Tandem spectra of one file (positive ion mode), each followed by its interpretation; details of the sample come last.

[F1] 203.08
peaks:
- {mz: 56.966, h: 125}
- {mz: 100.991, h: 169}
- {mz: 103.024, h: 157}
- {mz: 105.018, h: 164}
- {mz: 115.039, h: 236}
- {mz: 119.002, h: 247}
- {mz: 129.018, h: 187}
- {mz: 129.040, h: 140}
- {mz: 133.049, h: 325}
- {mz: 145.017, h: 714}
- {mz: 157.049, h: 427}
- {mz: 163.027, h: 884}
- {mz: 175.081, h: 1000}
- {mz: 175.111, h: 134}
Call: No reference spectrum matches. Formula: undetermined. By mass alone: 157.049 C7H9O4+, 133.049 C5H9O4+, 129.018 C5H5O4+. RT = 40.8 min

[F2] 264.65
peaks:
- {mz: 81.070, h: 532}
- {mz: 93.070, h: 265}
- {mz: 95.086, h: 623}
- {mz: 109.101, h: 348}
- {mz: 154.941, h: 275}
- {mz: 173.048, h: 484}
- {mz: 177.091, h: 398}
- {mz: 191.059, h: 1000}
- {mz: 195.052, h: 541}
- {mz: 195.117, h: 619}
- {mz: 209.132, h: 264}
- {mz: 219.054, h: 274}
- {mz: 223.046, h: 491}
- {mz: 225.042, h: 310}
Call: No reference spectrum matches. Formula: undetermined. RT = 40.7 min

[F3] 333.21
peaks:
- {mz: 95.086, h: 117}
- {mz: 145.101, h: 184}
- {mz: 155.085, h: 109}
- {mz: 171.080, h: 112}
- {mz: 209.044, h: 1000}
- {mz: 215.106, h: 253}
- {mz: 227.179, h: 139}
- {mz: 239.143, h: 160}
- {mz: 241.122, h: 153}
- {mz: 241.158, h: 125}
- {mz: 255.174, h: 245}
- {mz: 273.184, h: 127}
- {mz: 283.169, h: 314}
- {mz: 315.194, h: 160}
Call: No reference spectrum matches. Formula: undetermined. By mass alone: 155.085 C12H11+, 145.101 C11H13+, 95.086 C7H11+. RT = 40.8 min

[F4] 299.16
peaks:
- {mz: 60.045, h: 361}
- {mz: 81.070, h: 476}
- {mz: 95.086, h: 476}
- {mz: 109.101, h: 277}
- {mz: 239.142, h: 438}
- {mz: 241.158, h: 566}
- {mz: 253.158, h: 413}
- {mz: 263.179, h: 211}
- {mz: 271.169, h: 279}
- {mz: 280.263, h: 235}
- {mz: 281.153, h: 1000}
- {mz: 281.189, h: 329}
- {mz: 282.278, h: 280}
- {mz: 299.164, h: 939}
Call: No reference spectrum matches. Formula: undetermined. By mass alone: 109.101 C8H13+, 95.086 C7H11+. RT = 40.7 min

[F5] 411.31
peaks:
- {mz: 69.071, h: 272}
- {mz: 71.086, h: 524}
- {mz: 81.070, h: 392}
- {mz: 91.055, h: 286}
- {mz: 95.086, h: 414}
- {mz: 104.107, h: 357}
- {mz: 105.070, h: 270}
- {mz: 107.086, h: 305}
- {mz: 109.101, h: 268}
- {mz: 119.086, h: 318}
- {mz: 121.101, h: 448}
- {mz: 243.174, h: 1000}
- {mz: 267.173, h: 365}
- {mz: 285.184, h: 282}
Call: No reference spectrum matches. Formula: undetermined. By mass alone: 121.101 C9H13+, 104.107 C5H14NO+, 95.086 C7H11+. Often a marker: 104.107 (choline); isomers are possible. RT = 40.8 min

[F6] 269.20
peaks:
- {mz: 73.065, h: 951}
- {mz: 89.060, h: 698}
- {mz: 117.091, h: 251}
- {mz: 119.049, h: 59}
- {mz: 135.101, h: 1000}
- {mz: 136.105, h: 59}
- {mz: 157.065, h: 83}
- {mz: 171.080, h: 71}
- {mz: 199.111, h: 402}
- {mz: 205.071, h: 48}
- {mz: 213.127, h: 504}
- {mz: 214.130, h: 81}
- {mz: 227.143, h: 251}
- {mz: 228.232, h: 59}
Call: Possibly a dimer of the ion at 135.101. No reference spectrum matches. Formula: undetermined. RT = 40.7 min

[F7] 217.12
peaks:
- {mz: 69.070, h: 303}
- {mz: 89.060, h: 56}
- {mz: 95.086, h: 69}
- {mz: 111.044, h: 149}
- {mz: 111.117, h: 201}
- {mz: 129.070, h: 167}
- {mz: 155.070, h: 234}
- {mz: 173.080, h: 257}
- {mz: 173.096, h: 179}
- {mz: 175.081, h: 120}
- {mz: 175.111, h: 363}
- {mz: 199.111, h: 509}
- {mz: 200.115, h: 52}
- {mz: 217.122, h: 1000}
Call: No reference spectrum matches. Formula: undetermined. By mass alone: 111.117 C8H15+, 111.044 C6H7O2+, 95.086 C7H11+. RT = 40.7 min

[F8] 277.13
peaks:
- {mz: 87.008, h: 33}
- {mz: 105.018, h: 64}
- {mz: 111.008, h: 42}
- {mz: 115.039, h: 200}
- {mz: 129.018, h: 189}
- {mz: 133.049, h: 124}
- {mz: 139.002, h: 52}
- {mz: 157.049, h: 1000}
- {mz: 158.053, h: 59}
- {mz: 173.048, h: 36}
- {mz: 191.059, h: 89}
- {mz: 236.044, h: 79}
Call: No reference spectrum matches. Formula: undetermined. By mass alone: 133.049 C5H9O4+, 129.018 C5H5O4+, 115.039 C5H7O3+. RT = 40.8 min

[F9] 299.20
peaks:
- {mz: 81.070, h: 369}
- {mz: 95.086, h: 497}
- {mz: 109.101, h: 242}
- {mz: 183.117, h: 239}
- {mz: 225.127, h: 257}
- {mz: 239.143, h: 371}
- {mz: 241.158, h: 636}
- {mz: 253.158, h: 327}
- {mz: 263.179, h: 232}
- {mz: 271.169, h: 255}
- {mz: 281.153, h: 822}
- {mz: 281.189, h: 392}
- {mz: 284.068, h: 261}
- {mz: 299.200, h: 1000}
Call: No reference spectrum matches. Formula: undetermined. By mass alone: 109.101 C8H13+, 95.086 C7H11+. RT = 40.9 min

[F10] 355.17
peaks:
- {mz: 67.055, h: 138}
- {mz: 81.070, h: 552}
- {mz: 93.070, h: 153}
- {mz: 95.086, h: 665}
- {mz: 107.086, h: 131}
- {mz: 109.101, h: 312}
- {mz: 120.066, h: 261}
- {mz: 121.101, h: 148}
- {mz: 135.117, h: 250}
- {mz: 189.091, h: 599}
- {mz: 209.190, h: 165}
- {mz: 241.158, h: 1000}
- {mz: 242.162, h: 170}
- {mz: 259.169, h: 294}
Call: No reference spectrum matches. Formula: undetermined. By mass alone: 120.066 C4H10NO3+, 109.101 C8H13+, 95.086 C7H11+. RT = 40.6 min

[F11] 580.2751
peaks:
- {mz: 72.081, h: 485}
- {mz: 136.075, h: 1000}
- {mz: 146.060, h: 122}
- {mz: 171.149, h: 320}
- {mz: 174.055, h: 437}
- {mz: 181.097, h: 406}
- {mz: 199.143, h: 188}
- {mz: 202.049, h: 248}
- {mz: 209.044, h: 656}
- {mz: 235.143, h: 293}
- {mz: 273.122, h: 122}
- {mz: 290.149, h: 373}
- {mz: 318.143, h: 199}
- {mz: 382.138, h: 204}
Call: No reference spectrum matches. Formula: undetermined. By mass alone: 171.149 C9H19N2O+, 146.060 C9H8NO+, 136.075 C8H10NO+. Often a marker: 136.075 (tyrosine immonium); isomers are possible. RT = 40.8 min

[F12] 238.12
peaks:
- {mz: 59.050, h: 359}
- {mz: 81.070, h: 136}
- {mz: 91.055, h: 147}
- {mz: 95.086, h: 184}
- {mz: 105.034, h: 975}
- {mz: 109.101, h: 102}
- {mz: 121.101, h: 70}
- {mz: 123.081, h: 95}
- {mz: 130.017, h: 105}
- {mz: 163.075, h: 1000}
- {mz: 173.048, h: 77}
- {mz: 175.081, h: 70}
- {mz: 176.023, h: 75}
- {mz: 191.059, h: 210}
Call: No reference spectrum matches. Formula: undetermined. By mass alone: 123.081 C8H11O+, 109.101 C8H13+, 95.086 C7H11+. RT = 40.7 min

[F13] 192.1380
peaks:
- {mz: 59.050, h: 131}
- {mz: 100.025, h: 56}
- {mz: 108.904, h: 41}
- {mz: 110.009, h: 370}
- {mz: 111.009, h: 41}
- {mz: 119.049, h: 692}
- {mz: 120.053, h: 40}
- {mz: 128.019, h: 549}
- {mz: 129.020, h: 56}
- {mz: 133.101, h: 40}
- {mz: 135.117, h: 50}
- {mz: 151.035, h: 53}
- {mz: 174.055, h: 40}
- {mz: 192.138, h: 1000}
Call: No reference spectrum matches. Formula: undetermined. By mass alone: 135.117 C10H15+, 133.101 C10H13+. RT = 40.7 min

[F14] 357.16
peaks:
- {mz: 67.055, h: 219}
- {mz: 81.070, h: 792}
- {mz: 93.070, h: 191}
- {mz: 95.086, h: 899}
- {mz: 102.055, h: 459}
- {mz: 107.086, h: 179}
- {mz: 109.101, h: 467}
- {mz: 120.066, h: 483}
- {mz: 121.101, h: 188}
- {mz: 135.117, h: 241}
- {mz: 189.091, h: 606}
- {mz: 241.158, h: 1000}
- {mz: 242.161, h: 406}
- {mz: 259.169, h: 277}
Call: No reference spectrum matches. Formula: undetermined. By mass alone: 120.066 C4H10NO3+, 109.101 C8H13+, 95.086 C7H11+. RT = 40.8 min

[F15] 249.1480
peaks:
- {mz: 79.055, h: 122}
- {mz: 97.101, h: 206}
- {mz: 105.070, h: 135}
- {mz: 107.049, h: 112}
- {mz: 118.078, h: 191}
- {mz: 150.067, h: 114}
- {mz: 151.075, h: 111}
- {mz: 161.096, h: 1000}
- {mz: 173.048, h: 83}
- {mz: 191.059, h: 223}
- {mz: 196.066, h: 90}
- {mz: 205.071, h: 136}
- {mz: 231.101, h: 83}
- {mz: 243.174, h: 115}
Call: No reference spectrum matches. Formula: undetermined. By mass alone: 107.049 C7H7O+, 105.070 C8H9+, 97.101 C7H13+. RT = 40.7 min

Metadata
Source: Aspergillus wentii
Instrument: Q Exactive
Dataset: FAC-MS A terreus
